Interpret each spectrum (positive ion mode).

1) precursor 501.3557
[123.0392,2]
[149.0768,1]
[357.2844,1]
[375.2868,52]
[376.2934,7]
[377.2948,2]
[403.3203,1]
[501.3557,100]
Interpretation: Tentative composition C29H50NaO5+. Another ion of the same compound would help confirm this. Estimated probability 0.64. Retention 486 s.

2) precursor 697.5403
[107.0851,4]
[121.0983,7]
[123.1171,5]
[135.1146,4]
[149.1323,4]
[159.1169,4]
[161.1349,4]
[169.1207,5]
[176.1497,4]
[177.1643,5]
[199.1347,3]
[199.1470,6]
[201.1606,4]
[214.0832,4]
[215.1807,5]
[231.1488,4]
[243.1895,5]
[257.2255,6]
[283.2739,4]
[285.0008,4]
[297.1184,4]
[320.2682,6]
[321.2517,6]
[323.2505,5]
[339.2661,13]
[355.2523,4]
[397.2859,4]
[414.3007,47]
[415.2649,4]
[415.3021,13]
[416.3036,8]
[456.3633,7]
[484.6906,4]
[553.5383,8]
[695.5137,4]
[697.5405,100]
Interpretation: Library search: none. No formula scored well. Low-mass fragments fit 159.1169 C12H15+, 149.1323 C11H17+, 123.1171 C9H15+, 107.0851 C8H11+. Retention 512 s.

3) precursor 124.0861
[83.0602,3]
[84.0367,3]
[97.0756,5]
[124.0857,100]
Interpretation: The ion is C6H10N3+. This scan alone may not settle the call. Estimated probability 0.95. Retention 492 s.
Peaks: 83.0602 C4H7N2+; 97.0756 C5H9N2+; 124.0857 precursor

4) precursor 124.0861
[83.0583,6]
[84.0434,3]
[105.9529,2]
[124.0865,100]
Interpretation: The ion is C6H10N3+. This scan alone may not settle the call. Retention 514 s.

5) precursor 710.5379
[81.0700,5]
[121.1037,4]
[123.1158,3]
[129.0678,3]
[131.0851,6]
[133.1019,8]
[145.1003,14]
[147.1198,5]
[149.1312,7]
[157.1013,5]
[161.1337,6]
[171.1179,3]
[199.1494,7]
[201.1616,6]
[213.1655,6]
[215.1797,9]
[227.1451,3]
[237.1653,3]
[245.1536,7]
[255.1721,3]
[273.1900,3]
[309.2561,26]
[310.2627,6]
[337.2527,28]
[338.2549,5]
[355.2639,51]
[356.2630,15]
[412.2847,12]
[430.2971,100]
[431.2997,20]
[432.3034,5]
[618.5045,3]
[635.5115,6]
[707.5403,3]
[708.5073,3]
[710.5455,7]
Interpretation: Ion C44H72NO6+, likely [M+H]+ of C44H71NO6; structure open. Retention 508 s.

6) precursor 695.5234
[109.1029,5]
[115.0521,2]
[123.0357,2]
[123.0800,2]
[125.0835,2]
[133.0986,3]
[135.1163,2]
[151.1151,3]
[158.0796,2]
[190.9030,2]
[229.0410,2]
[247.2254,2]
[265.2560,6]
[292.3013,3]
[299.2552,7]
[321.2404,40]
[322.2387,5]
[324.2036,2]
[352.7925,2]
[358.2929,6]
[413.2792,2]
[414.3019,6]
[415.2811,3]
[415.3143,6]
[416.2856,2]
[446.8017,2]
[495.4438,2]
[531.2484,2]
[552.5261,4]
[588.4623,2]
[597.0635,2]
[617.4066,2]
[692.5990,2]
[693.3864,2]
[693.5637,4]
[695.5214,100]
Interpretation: Tentative composition C42H72NaO6+. Another ion of the same compound would help confirm this. Estimated probability 0.75. Retention 514 s.
Peaks: 123.0800 C8H11O+; 135.1163 C10H15+; 247.2254 C14H31O3+; 299.2552 C18H35O3+; 415.3143 C25H44NaO3+; 552.5261 C39H68O+•; 695.5214 precursor

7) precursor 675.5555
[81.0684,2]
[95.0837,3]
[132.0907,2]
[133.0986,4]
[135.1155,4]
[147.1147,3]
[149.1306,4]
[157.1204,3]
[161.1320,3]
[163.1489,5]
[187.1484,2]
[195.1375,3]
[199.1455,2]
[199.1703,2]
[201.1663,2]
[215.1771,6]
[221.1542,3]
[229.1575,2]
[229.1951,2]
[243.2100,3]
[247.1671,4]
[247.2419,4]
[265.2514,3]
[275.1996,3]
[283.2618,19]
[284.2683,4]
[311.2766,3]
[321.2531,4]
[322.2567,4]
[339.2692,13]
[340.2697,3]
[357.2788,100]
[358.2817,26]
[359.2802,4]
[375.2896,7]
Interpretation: Ion C42H75O6+, likely [M+H]+ of C42H74O6; structure open. Class: Steroids and steroid derivatives. Estimated probability 0.88. Retention 512 s.
Peaks: 247.1671 C16H23O2+; 247.2419 C18H31+; 283.2618 C18H35O2+; 339.2692 C24H35O+; 357.2788 C24H37O2+; 375.2896 C24H39O3+
Possible structures for C42H74O6 [M+H]+ (probability): 0.08 CCCCCCC(O)CCCCCCCCCCC(=O)OC1CCC2(C)C(CCC3C2CC(O)C2(C)C(C(C)CCC(=O)O)CCC32)C1 (in silico); 0.06 CCCCCCC(O)CCCCCCCCCCC(=O)OC1CCC2(C)C(C1)CC(O)C1C2CCC2(C)C(C(C)CCC(=O)O)CCC12 (in silico); 0.86 not listed

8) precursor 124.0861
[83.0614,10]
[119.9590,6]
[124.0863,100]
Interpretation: The ion is C6H10N3+. This scan alone may not settle the call. Retention 479 s.

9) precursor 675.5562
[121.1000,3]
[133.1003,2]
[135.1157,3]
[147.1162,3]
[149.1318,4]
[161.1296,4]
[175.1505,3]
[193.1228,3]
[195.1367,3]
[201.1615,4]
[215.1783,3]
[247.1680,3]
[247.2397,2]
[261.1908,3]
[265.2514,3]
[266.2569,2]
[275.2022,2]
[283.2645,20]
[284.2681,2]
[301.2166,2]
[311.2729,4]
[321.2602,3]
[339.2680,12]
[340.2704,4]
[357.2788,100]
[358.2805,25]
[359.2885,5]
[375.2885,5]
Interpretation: Ion C42H75O6+, likely [M+H]+ of C42H74O6; structure open. Class: Steroids and steroid derivatives. Estimated probability 0.89. Retention 511 s.
Peaks: 339.2680 C24H35O+; 357.2788 C24H37O2+; 375.2885 C24H39O3+
Possible structures for C42H74O6 [M+H]+ (probability): 0.08 CCCCCCC(O)CCCCCCCCCCC(=O)OC1CCC2(C)C(CCC3C2CC(O)C2(C)C(C(C)CCC(=O)O)CCC32)C1 (in silico); 0.06 CCCCCCC(O)CCCCCCCCCCC(=O)OC1CCC2(C)C(C1)CC(O)C1C2CCC2(C)C(C(C)CCC(=O)O)CCC12 (in silico); 0.86 not listed

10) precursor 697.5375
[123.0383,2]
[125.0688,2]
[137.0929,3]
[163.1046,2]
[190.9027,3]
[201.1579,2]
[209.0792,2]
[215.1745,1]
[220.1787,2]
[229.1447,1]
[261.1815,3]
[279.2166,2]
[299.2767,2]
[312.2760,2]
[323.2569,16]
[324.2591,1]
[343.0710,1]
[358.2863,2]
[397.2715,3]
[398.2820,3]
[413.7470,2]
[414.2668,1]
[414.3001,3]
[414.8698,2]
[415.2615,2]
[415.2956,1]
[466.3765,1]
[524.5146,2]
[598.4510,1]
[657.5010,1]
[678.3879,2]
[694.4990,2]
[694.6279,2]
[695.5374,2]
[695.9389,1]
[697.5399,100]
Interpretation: Tentative composition C42H74NaO6+. Another ion of the same compound would help confirm this. Estimated probability 0.68. Retention 511 s.
Peaks: 137.0929 C7H14NaO+; 209.0792 C11H13O4+; 261.1815 C15H26NaO2+; 279.2166 C14H31O5+; 323.2569 C20H35O3+; 358.2863 C24H38O2+•; 397.2715 C24H38NaO3+; 657.5010 C39H70NaO6+; 697.5399 precursor

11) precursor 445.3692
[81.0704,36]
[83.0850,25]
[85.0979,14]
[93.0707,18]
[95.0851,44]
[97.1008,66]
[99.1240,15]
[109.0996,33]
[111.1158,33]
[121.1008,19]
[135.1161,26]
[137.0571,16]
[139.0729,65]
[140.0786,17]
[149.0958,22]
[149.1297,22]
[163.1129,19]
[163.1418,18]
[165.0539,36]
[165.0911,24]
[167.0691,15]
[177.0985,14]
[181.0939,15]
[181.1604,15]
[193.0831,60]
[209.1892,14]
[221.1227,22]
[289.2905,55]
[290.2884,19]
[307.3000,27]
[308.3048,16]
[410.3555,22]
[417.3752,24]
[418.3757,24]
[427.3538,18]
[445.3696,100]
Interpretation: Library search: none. No formula scored well. Losses from the precursor: CO to 417.3752. Low-mass fragments fit 135.1161 C10H15+, 121.1008 C9H13+, 111.1158 C8H15+, 97.1008 C7H13+, 95.0851 C7H11+, 83.0850 C6H11+, 81.0704 C6H9+. Retention 500 s.

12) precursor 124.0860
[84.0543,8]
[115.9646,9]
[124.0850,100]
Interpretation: Tentative composition C6H10N3+. This scan alone may not settle the call. Retention 486 s.

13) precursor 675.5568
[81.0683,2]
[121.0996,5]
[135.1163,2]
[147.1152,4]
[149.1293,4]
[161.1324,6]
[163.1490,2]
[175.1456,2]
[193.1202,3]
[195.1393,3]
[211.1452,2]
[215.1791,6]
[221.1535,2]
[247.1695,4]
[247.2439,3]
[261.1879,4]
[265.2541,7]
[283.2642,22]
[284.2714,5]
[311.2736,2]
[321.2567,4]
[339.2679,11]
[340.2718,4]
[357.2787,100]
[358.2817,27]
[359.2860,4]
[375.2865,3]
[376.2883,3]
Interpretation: Tentative composition C42H75O6+. This scan alone may not settle the call. Estimated probability 0.83. Retention 510 s.
Peaks: 161.1324 C12H17+; 215.1791 C16H23+; 321.2567 C24H33+; 339.2679 C24H35O+; 357.2787 C24H37O2+

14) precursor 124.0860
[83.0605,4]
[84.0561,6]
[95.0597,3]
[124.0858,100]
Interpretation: Tentative composition C6H10N3+. Estimated probability 0.76. Retention 515 s.
Peaks: 83.0605 C4H7N2+; 84.0561 C3H6N3+; 95.0597 C5H7N2+; 124.0858 precursor

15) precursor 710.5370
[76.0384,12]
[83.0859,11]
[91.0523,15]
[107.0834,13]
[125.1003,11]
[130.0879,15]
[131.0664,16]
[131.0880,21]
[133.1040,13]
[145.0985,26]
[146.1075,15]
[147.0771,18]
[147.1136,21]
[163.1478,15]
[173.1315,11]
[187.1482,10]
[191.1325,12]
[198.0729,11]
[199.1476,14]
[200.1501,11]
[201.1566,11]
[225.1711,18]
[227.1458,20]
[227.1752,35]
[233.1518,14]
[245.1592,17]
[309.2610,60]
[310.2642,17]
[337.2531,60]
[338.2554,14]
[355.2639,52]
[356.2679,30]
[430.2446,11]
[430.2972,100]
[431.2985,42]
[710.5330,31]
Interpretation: The ion is C44H72NO6+. This scan alone may not settle the call. Retention 510 s.

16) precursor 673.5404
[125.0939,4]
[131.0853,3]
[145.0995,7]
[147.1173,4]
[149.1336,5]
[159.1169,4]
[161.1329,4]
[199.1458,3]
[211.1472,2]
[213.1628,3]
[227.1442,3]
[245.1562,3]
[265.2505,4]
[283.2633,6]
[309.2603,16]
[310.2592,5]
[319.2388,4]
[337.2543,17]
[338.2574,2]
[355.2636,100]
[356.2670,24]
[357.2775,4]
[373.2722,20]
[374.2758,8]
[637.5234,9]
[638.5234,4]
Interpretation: Ion C42H73O6+, likely [M+H]+ of C42H72O6; structure open. Class: Steroids and steroid derivatives. This scan alone may not settle the call. Estimated probability 0.91. Retention 493 s.
Peaks: 147.1173 C11H15+; 283.2633 C18H35O2+; 355.2636 C24H35O2+; 357.2775 C24H37O2+; 373.2722 C24H37O3+
Possible structures for C42H72O6 [M+H]+ (probability): 0.05 CCCCCCC(O)CCCCCCCCCCC(=O)OC1CCC2(C)C(CCC3C2CC(=O)C2(C)C(C(C)CCC(=O)O)CCC32)C1 (in silico); 0.03 CCCCCCCCC=CCCCCCCCC(=O)OC1CCC2(C)C(C1)CC(O)C1C2CC(O)C2(C)C(C(C)CCC(=O)O)CCC12; 0.03 CCCCCCC(O)CCCCCCCCCCC(=O)OC1CCC2(C)C(C1)C(=O)CC1C2CCC2(C)C(C(C)CCC(=O)O)CCC12 (in silico); 0.89 not listed

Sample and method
Organism or sample type: Homo sapiens
Acquired on: maXis
Material: feces
Extract: methanol-water (1:1)
Clinical group: healthy
Method: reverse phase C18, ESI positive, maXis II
Project: twin study
